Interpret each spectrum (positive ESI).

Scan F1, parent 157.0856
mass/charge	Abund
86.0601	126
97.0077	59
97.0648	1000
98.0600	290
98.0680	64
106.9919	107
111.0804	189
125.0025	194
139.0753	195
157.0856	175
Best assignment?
Likely formula C8H12O3 ([M+H]+, ion C8H13O3+). (p = 0.86). Retention 0.9 min.
Structure candidates for C8H12O3 [M+H]+, most likely first: 0.14 6-(2-oxopropyl)oxan-2-one, CC(=O)CC1CCCC(=O)O1 | 0.08 5-butanoyloxolan-2-one, CCCC(=O)C1CCC(=O)O1 | 0.04 3-(3-oxobutyl)oxolan-2-one, CC(=O)CCC1CCOC1=O | 0.74 something else
Fragment ions: 157.0856 C8H13O3+ (precursor) | 139.0753 C8H11O2+ loss of H2O | 111.0804 C7H11O+ loss of CH2O2 | 97.0648 C6H9O+ loss of C2H4O2

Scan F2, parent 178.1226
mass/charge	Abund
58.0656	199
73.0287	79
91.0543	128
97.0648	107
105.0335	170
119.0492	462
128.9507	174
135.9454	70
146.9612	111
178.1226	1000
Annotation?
Likely formula C11H16NO ([M]+, ion C11H16NO+). (p = 0.80). Retention 0.9 min.
Structure candidates for C11H16NO [M]+, most likely first: 0.50 trimethyl(phenacyl)azanium, C[N+](C)(C)CC(=O)c1ccccc1 | 0.50 something else
Fragment ions: 178.1226 C11H16NO+ (precursor) | 119.0492 C8H7O+ loss of C3H9N | 105.0335 C7H5O+ loss of C4H11N | 97.0648 C6H9O+ loss of C5H7N | 91.0543 C7H7+ loss of C4H9NO | 58.0656 C3H8N+ loss of C8H8O

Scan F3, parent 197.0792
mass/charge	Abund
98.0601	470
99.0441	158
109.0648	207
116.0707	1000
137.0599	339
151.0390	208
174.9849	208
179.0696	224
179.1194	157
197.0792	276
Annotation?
Likely formula C10H12O4 ([M+H]+, ion C10H13O4+). A better scan would help confirm this. (p = 0.82). Retention 0.9 min.
Fragment ions: 197.0792 C10H13O4+ (precursor) | 179.0696 C10H11O3+ loss of H2O | 151.0390 C8H7O3+ loss of C2H6O | 137.0599 C8H9O2+ loss of C2H4O2 | 109.0648 C7H9O+ loss of C3H4O3 | 99.0441 C5H7O2+ loss of C5H6O2

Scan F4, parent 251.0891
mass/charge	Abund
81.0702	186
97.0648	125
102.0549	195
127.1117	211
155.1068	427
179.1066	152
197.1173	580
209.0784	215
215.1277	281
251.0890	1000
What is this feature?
Best ion formula, uncertain: C11H16NaO5+. This ion alone may not settle the call. (p = 0.74). Retention 0.9 min.
Fragment ions: 251.0890 C11H16NaO5+ (precursor) | 209.0784 C9H14NaO4+ loss of C2H2O | 155.1068 C9H15O2+ loss of C2HNaO3 | 127.1117 C8H15O+ loss of C3HNaO4 | 97.0648 C6H9O+ loss of C5H7NaO4 | 81.0702 C6H9+ loss of C5H7NaO5

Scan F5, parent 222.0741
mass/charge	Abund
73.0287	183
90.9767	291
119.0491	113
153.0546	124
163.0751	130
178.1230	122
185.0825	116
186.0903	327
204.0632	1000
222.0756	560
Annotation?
Likely formula C9H13NO4 ([M+Na]+, ion C9H13NNaO4+). A better scan would help confirm this. (p = 0.70). Retention 1.0 min.
Fragment ions: 222.0756 C9H13NNaO4+ (precursor) | 204.0632 C9H11NNaO3+ loss of H2O | 153.0546 C8H9O3+ loss of CH4NNaO | 119.0491 C8H7O+ loss of CH6NNaO3 | 73.0287 C3H5O2+ loss of C6H8NNaO2

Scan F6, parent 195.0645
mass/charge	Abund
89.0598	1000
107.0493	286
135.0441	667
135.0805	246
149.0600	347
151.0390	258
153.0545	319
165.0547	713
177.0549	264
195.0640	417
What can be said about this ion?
Best ion formula, uncertain: C10H11O4+. (p = 0.78). Retention 1.0 min.
Fragment ions: 195.0640 C10H11O4+ (precursor) | 177.0549 C10H9O3+ loss of H2O | 165.0547 C9H9O3+ loss of CH2O | 153.0545 C8H9O3+ loss of C2H2O | 151.0390 C8H7O3+ loss of C2H4O | 149.0600 C9H9O2+ loss of CH2O2 | 135.0441 C8H7O2+ loss of C2H4O2 | 107.0493 C7H7O+ loss of C3H4O3

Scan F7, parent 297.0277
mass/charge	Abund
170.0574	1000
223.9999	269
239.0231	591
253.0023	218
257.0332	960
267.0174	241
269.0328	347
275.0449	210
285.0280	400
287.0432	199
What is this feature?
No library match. Formula candidates: C12H10ClN2O5+, score 0.19; C11H10N2O6P+, score 0.08. Losses from the precursor: CO to 269.0328, CH2O to 267.0174. Retention 1.0 min.

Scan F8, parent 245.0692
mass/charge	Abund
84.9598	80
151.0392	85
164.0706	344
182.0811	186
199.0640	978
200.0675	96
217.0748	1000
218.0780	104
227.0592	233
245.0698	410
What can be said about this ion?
Reads as metal adduct ion. (p = 0.66). Retention 1.0 min.

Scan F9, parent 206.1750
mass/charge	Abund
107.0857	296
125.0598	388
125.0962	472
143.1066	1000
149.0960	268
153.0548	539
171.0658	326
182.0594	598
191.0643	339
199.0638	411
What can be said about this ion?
Likely formula C10H20O3 ([M+NH4]+, ion C10H24NO3+). Much of the strong signal is not assigned to this ion. Retention 1.0 min.

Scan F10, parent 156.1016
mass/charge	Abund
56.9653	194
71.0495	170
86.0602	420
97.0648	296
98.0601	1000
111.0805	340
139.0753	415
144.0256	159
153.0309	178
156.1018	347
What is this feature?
Likely formula C8H13NO2 ([M+H]+, ion C8H14NO2+). (p = 0.83). Retention 1.0 min.
Fragment ions: 156.1018 C8H14NO2+ (precursor) | 139.0753 C8H11O2+ loss of NH3 | 111.0805 C7H11O+ loss of CH3NO | 98.0601 C5H8NO+ loss of C3H6O | 97.0648 C6H9O+ loss of C2H5NO | 86.0602 C4H8NO+ loss of C4H6O | 71.0495 C4H7O+ loss of C4H7NO

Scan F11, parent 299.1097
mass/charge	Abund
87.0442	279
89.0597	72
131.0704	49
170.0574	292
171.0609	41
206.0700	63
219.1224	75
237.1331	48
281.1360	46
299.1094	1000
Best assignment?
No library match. Formula candidates: C12H20NaO7+, score 0.18. Fragments with one fitting formula: 89.0597 C4H9O2+, 87.0442 C4H7O2+. Retention 1.0 min.

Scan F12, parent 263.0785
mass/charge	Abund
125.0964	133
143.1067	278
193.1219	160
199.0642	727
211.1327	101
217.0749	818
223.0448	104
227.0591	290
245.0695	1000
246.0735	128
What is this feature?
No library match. Formula candidates: C9H16N2O5P+, score 0.49; C10H16ClN2O4+, score 0.29; C14H12N2NaO2+, score 0.13. Losses from the precursor: H2O to 245.0695. Retention 1.0 min.

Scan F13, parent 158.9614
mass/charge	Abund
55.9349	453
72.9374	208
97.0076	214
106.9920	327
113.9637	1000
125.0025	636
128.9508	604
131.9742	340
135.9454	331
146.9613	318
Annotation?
Reads as inorganic or metal-containing ion. (p = 0.80). Retention 1.0 min.

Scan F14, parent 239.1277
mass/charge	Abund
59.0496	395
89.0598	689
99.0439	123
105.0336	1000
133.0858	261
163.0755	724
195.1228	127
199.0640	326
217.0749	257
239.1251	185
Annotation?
Likely formula C13H18O4 ([M+H]+, ion C13H19O4+). (p = 0.90). Retention 1.0 min.
Structure candidates for C13H18O4 [M+H]+, most likely first: 0.14 2-[2-(2-methoxyethoxy)ethoxy]-1-phenylethanone, COCCOCCOCC(=O)c1ccccc1 | 0.09 1-(2-hydroxypropoxy)propan-2-yl benzoate, CC(O)COCC(C)OC(=O)c1ccccc1 | 0.77 something else
Fragment ions: 239.1251 C13H19O4+ (precursor) | 163.0755 C10H11O2+ loss of C3H8O2 | 133.0858 C6H13O3+ loss of C7H6O | 105.0336 C7H5O+ loss of C6H14O3 | 99.0439 C5H7O2+ loss of C8H12O2 | 89.0598 C4H9O2+ loss of C9H10O2 | 59.0496 C3H7O+ loss of C10H12O3

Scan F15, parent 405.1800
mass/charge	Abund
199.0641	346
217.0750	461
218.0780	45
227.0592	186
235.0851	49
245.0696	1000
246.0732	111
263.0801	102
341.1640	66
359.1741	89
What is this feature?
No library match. Formula candidates: C16H29N4O6S+, score 0.11. Retention 1.0 min.

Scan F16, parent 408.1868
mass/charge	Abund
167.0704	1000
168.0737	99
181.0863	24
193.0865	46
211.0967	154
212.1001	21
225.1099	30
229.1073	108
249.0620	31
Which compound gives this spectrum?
Tentatively COc1cc(CC(O)CO)cc(OC)c1OC1OC(CO)C(O)C(O)C1O or a related isomer (C17H26O10, [M+NH4]+). (p = 0.53). Retention 1.0 min.
Structure candidates for C17H26O10 [M+NH4]+, most likely first: 0.53 COc1cc(CC(O)CO)cc(OC)c1OC1OC(CO)C(O)C(O)C1O | 0.10 Todatriol glucoside, COc1cc(CC(O)COC2OC(CO)C(O)C(O)C2O)cc(O)c1OC | 0.06 COc1cc(CC(O)COC2OC(CO)C(O)C(O)C2O)cc(OC)c1O | 0.31 something else
Fragment ions: 229.1073 C11H17O5+ loss of C6H13NO5 | 211.0967 C11H15O4+ loss of C6H15NO6 | 193.0865 C11H13O3+ | 167.0704 C9H11O3+

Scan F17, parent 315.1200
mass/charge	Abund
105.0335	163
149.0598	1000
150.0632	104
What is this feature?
[M+H]+ of C18H18O5, probably Diethylene glycol dibenzoate, O=C(OCCOCCOC(=O)c1ccccc1)c1ccccc1. A better scan would help confirm this. (p = 0.77). Retention 1.0 min.
Structure candidates for C18H18O5 [M+H]+, most likely first: 0.77 Diethylene glycol dibenzoate, O=C(OCCOCCOC(=O)c1ccccc1)c1ccccc1 | 0.23 something else
Fragment ions: 149.0598 C9H9O2+ loss of C9H10O3 | 105.0335 C7H5O+ benzoyl

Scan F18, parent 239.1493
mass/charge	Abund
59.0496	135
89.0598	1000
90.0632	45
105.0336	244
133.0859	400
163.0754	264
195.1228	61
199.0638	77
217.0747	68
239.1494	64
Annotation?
[M+H]+ of C10H22O6; probably pentaethylene glycol, OCCOCCOCCOCCOCCO or a near isomer. Class: Organooxygen compounds. (p = 0.72). Retention 1.0 min.
Structure candidates for C10H22O6 [M+H]+, most likely first: 0.45 pentaethylene glycol, OCCOCCOCCOCCOCCO | 0.55 something else
Fragment ions: 239.1494 C10H23O6+ (precursor) | 195.1228 C8H19O5+ loss of C2H4O | 133.0859 C6H13O3+ loss of C4H10O3 | 105.0336 C7H5O+ loss of C3H18O5 | 89.0598 C4H9O2+ loss of C6H14O4 | 59.0496 C3H7O+ loss of C7H16O5

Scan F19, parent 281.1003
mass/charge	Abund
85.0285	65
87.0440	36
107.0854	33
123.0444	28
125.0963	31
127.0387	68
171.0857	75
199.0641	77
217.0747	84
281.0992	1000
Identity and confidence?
Best ion formula, uncertain: C12H18NaO6+. A better scan would help confirm this. (p = 0.78). Retention 1.0 min.
Fragment ions: 281.0992 C12H18NaO6+ (precursor) | 127.0387 C6H7O3+ loss of C6H11NaO3 | 125.0963 C8H13O+ loss of C4H5NaO5 | 123.0444 C7H7O2+ loss of C5H11NaO4 | 107.0854 C8H11+ loss of C4H7NaO6 | 87.0440 C4H7O2+ loss of C8H11NaO4 | 85.0285 C4H5O2+ loss of C8H13NaO4

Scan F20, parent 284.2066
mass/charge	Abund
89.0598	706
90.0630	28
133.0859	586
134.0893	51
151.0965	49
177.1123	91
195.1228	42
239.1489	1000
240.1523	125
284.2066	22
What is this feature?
[M+NH4]+ of C12H26O6; best candidate, uncertain: 3,6,9,12,15-Pentaoxaheptadecan-1-ol, CCOCCOCCOCCOCCOCCO. Class: Organooxygen compounds. (p = 0.55). Retention 1.1 min.
Structure candidates for C12H26O6 [M+NH4]+, most likely first: 0.55 3,6,9,12,15-Pentaoxaheptadecan-1-ol, CCOCCOCCOCCOCCOCCO | 0.45 something else
Fragment ions: 284.2066 C12H30NO6+ (precursor) | 239.1489 C10H23O6+ loss of C2H7N | 195.1228 C8H19O5+ loss of C4H11NO | 151.0965 C6H15O4+ loss of C6H15NO2 | 133.0859 C6H13O3+ loss of C6H17NO3 | 89.0598 C4H9O2+ loss of C8H21NO4

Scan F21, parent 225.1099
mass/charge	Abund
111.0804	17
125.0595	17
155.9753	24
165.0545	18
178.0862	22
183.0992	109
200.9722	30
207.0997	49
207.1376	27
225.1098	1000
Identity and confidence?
Likely formula C10H18O4 ([M+Na]+, ion C10H18NaO4+). A better scan would help confirm this. (p = 0.78). Retention 1.1 min.
Fragment ions: 225.1098 C10H18NaO4+ (precursor) | 207.0997 C10H16NaO3+ loss of H2O | 183.0992 C8H16NaO3+ loss of C2H2O | 125.0595 C7H9O2+ loss of C3H9NaO2 | 111.0804 C7H11O+ loss of C3H7NaO3

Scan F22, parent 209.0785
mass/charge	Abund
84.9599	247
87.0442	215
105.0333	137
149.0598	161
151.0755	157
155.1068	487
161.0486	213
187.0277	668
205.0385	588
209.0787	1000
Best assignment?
The ion is C9H14NaO4+. This ion alone may not settle the call. Much of the strong signal is not assigned to this ion. Retention 1.1 min.

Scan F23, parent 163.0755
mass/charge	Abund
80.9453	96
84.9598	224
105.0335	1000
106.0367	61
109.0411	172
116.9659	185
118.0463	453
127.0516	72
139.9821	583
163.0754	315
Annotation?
The ion is C10H11O2+. Retention 1.1 min.

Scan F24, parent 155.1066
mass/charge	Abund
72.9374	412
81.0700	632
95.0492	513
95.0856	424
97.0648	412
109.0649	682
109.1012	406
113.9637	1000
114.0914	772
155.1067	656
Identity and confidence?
Likely formula C9H14O2 ([M+H]+, ion C9H15O2+). (p = 0.75). Retention 1.1 min.
Fragment ions: 155.1067 C9H15O2+ (precursor) | 109.1012 C8H13+ loss of CH2O2 | 109.0649 C7H9O+ loss of C2H6O | 97.0648 C6H9O+ loss of C3H6O | 95.0856 C7H11+ loss of C2H4O2 | 95.0492 C6H7O+ loss of C3H8O | 81.0700 C6H9+ loss of C3H6O2

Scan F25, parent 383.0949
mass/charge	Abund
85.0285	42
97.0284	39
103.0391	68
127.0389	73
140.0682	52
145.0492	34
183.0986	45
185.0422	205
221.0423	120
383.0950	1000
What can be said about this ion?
[M+Na]+ of C15H20O10; probably Benzoic acid + 1O, 2MeO, O-Hex, COc1cc(C(=O)OC2OC(CO)C(O)C(O)C2O)cc(OC)c1O or a near isomer. Class: Tannins. (p = 0.78). Retention 1.1 min.
Structure candidates for C15H20O10 [M+Na]+, most likely first: 0.13 Benzoic acid + 1O, 2MeO, O-Hex, COc1cc(C(=O)OC2OC(CO)C(O)C(O)C2O)cc(OC)c1O | 0.04 Glucosyringic acid, COc1cc(C(=O)O)cc(OC)c1OC1OC(CO)C(O)C(O)C1O | 0.83 something else
Fragment ions: 383.0950 C15H20NaO10+ (precursor) | 221.0423 C9H10NaO5+ loss of C6H10O5 | 185.0422 C6H10NaO5+ loss of C9H10O5 | 183.0986 C8H16NaO3+ loss of C7H4O7 | 145.0492 C6H9O4+ | 127.0389 C6H7O3+ | 103.0391 C4H7O3+ | 97.0284 C5H5O2+ | 85.0285 C4H5O2+

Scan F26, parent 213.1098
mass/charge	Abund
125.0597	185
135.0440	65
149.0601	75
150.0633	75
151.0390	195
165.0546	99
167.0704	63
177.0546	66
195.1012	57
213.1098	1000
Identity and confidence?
Best ion formula, uncertain: C9H18NaO4+. This spectrum alone may not be enough to confirm it. Retention 1.1 min.

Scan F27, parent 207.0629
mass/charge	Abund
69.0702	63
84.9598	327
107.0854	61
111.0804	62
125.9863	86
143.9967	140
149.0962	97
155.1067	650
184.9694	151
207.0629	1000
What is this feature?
The ion is C9H12NaO4+. This ion alone may not settle the call. Much of the strong signal is not assigned to this ion. Retention 1.1 min.

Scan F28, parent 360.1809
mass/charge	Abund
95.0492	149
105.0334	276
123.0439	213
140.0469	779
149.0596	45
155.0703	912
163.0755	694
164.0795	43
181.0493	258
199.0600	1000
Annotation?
Best ion formula, uncertain: C20H26NO5+. (p = 0.81). Retention 1.1 min.
Structure candidates for C20H22O5 [M+NH4]+, most likely first: 0.32 Di(propylene glycol) dibenzoate, CC(COCC(C)OC(=O)c1ccccc1)OC(=O)c1ccccc1 | 0.10 2-(2-benzoyloxypropoxy)propyl benzoate, CC(COC(=O)c1ccccc1)OCC(C)OC(=O)c1ccccc1 | 0.09 3-(3-benzoyloxypropoxy)propyl benzoate, O=C(OCCCOCCCOC(=O)c1ccccc1)c1ccccc1 | 0.04 2-(1-benzoyloxypropan-2-yloxy)propyl benzoate, CC(COC(=O)c1ccccc1)OC(C)COC(=O)c1ccccc1 | 0.45 something else
Fragment ions: 199.0600 C9H11O5+ loss of C11H15N | 181.0493 C9H9O4+ loss of C11H17NO | 163.0755 C10H11O2+ loss of C10H15NO3 | 155.0703 C8H11O3+ | 149.0596 C9H9O2+ | 140.0469 C7H8O3+• | 123.0439 C7H7O2+ | 105.0334 C7H5O+ | 95.0492 C6H7O+

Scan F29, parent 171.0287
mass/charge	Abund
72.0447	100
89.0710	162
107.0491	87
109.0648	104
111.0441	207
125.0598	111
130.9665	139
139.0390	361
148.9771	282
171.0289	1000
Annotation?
Best ion formula, uncertain: C7H7O5+. A better scan would help confirm this. Retention 1.1 min.

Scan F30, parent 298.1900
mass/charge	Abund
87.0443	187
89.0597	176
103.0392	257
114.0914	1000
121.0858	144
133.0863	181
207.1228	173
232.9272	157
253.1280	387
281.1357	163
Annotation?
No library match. No formula scored well. Fragments with one fitting formula: 121.0858 C5H13O3+, 89.0597 C4H9O2+, 87.0443 C4H7O2+. Retention 1.1 min.

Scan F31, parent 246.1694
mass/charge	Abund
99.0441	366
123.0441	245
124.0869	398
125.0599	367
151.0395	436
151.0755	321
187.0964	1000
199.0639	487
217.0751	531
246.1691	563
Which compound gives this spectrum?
Likely formula C12H24NO4 ([M]+, ion C12H24NO4+). (p = 0.76). Retention 1.1 min.
Structure candidates for C12H24NO4 [M]+, most likely first: 0.12 2-(6-carboxyhexanoyloxy)ethyl-trimethylazanium, C[N+](C)(C)CCOC(=O)CCCCCC(=O)O (in silico) | 0.88 something else
Fragment ions: 246.1691 C12H24NO4+ (precursor) | 187.0964 C9H15O4+ loss of C3H9N | 151.0755 C9H11O2+ loss of C3H13NO2 | 125.0599 C7H9O2+ loss of C5H15NO2 | 123.0441 C7H7O2+ loss of C5H17NO2 | 99.0441 C5H7O2+ loss of C7H17NO2

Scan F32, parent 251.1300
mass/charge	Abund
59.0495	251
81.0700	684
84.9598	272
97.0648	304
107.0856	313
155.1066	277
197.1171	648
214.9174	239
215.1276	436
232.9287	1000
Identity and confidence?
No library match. No formula scored well. Fragments with one fitting formula: 107.0856 C8H11+, 81.0700 C6H9+, 59.0495 C3H7O+. Retention 1.2 min.

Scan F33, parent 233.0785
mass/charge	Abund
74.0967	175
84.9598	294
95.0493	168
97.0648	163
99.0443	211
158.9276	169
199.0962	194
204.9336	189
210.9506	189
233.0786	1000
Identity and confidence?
Best ion formula, uncertain: C11H14NaO4+. A better scan would help confirm this. Retention 1.2 min.

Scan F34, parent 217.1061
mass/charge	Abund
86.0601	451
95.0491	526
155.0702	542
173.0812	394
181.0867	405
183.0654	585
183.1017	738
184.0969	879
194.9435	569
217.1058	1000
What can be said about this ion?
Best ion formula, uncertain: C10H17O5+. A better scan would help confirm this. (p = 0.86). Retention 1.2 min.
Fragment ions: 217.1058 C10H17O5+ (precursor) | 183.0654 C9H11O4+ loss of CH6O | 181.0867 C10H13O3+ loss of 2 H2O | 173.0812 C8H13O4+ loss of C2H4O | 155.0702 C8H11O3+ loss of C2H6O2 | 95.0491 C6H7O+ loss of C4H10O4

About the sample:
Species: Homo sapiens
MS platform: Q Exactive
Study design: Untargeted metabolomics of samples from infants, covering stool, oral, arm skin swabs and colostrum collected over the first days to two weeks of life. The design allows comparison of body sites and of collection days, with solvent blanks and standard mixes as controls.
Time: day 4
Extract: ethanol-water (9:1)
Method: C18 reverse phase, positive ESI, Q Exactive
Material: arm skin swab
